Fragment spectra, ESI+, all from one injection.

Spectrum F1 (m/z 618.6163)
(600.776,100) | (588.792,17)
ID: Composition C41H80NO2+; not identified further. This scan alone may not settle the call. Much of the strong signal is not assigned to this ion. Retention time: 64.6 min.

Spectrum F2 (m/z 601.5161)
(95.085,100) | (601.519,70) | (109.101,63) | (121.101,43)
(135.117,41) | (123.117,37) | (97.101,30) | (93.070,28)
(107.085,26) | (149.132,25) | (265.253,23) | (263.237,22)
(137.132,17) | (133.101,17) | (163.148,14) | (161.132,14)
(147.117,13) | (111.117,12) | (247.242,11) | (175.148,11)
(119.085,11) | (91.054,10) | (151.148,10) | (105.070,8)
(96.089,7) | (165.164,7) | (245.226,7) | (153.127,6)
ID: Likely formula C39H70O5 ([M+H-H2O]+, ion C39H69O4+). Retention time: 64.9 min.
Peak formulas, by exact mass: m/z 91.054 C7H7+ | m/z 93.070 C7H9+ | m/z 95.085 C7H11+ | m/z 97.101 C7H13+ | m/z 105.070 C8H9+ | m/z 107.085 C8H11+ | m/z 109.101 C8H13+ | m/z 111.117 C8H15+ | m/z 119.085 C9H11+ | m/z 121.101 C9H13+ | m/z 123.117 C9H15+ | m/z 133.101 C10H13+ | m/z 135.117 C10H15+ | m/z 137.132 C10H17+ | m/z 147.117 C11H15+ | m/z 149.132 C11H17+ | m/z 151.148 C11H19+ | m/z 153.127 C10H17O+ | m/z 161.132 C12H17+ | m/z 163.148 C12H19+ | m/z 165.164 C12H21+ | m/z 175.148 C13H19+ | m/z 245.226 C18H29+ | m/z 247.242 C18H31+ | m/z 263.237 C18H31O+ | m/z 265.253 C18H33O+ | m/z 601.519 C39H69O4+ precursor

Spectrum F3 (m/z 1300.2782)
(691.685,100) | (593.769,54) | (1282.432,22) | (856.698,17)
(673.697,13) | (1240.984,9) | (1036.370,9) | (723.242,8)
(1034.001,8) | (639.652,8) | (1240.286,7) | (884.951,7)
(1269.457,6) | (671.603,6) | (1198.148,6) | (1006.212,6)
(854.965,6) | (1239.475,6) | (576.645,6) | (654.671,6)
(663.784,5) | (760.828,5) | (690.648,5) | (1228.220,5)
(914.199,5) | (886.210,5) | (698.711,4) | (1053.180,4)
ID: Tentative composition C84H167N2O6+. This ion alone may not settle the call. Much of the strong signal is not assigned to this ion. Retention time: 65.6 min.

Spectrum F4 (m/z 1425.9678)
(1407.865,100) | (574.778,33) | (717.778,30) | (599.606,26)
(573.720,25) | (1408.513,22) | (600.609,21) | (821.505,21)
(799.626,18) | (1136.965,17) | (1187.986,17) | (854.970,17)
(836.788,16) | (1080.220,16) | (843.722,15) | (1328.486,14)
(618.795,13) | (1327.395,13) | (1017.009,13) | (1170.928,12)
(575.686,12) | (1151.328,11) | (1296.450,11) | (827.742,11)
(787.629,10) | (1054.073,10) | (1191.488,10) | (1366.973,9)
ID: Tentative composition C79H143O17P2+. This ion alone may not settle the call. Much of the strong signal is not assigned to this ion. Retention time: 63.8 min.

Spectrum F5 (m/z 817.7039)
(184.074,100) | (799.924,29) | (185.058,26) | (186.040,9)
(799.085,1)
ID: A weak lead: SM 42:1;O2, C47H95N2O6P, [M+H]+. The selected precursor is its M+2 isotope peak. Retention time: 65.8 min.

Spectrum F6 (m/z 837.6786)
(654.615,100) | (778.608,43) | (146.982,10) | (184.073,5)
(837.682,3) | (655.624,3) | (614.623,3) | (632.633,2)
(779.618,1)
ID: Likely the lipid SM 42:1;O2 (C47H95N2O6P, [M+Na]+). Retention time: 65.3 min.
Peak formulas, by exact mass: m/z 146.982 C2H5NaO4P+ | m/z 778.608 C44H86NNaO6P+ (C3H9N lost) | m/z 837.682 C47H95N2NaO6P+ precursor

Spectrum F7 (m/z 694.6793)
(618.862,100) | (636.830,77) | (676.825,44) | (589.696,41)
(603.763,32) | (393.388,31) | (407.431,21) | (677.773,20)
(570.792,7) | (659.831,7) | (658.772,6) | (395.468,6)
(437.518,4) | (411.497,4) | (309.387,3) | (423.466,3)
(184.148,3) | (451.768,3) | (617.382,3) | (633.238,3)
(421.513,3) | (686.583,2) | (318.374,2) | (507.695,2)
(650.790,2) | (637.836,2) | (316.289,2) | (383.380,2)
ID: Likely inorganic or metal-containing ion. Retention time: 64.6 min.

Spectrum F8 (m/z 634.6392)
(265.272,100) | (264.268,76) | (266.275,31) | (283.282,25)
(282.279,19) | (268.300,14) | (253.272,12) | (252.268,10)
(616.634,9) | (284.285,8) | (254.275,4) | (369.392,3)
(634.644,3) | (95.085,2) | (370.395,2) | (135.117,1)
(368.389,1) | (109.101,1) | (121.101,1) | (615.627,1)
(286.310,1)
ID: Composition C42H82NO2+; not identified further. The selected precursor is its M+2 isotope peak. Retention time: 65.4 min.

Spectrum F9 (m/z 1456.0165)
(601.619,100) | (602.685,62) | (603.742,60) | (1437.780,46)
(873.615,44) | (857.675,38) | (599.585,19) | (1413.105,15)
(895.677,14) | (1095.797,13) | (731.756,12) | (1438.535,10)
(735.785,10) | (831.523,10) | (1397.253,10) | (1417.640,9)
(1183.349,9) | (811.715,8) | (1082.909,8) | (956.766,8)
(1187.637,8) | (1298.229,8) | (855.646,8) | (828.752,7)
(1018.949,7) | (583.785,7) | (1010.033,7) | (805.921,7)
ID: Tentative composition C81H149O17P2+. This ion alone may not settle the call. Much of the strong signal is not assigned to this ion. Retention time: 65.9 min.

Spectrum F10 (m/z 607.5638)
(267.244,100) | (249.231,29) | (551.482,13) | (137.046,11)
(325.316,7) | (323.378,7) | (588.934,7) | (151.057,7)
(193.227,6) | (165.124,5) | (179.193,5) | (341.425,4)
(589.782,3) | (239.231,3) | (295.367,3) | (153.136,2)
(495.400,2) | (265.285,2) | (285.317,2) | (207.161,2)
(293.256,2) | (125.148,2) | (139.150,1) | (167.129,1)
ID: Composition C39H75O4+; not identified further. This scan alone may not settle the call. Retention time: 65.1 min.

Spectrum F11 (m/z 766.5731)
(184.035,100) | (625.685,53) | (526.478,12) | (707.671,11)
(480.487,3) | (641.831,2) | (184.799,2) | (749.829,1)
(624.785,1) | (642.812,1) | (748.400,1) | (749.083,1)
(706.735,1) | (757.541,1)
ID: Tentative composition C44H81NO7P+. This scan alone may not settle the call. Retention time: 65.7 min.

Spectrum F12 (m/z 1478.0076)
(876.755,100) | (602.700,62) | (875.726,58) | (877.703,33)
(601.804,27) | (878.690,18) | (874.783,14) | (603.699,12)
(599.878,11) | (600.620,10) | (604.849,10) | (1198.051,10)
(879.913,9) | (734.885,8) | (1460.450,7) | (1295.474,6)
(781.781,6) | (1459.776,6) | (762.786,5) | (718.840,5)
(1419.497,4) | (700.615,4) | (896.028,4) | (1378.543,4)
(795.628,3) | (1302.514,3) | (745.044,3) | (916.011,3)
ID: Tentative composition C83H147O17P2+. This ion alone may not settle the call. Much of the strong signal is not assigned to this ion. Retention time: 65.4 min.

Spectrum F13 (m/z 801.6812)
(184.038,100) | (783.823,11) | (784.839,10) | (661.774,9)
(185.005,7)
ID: Tentative composition C46H94N2O6P+. Retention time: 64.7 min.
Peak formulas, by exact mass: m/z 184.038 C4H11NO5P+

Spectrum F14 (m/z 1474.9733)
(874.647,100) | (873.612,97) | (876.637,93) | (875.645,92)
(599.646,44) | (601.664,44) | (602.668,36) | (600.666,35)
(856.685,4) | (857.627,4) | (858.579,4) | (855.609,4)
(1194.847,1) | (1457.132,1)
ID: Tentative composition C81H144NaO17P2+. The selected precursor is its M+1 isotope peak. Retention time: 64.9 min.

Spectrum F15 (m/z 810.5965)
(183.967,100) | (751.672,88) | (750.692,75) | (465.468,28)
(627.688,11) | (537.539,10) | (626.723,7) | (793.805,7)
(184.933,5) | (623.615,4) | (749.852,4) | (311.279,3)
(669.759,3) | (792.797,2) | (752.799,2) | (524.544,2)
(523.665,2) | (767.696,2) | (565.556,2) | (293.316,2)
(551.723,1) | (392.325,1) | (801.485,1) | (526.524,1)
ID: Tentative composition C46H85NO8P+. Much of the strong signal is not assigned to this ion. Retention time: 66.1 min.

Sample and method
Organism or sample type: Papio anubis
MS platform: LTQ Orbitrap Velos (Thermo Scientific)
Preparation in this study: Lipid extraction from fetal left ventricle tissue; nanoACQUITY UPLC HSS T3 reverse-phase column, positive ESI, LTQ Orbitrap Velos, m/z 200-2000.
Material: fetal cardiac tissue
Study: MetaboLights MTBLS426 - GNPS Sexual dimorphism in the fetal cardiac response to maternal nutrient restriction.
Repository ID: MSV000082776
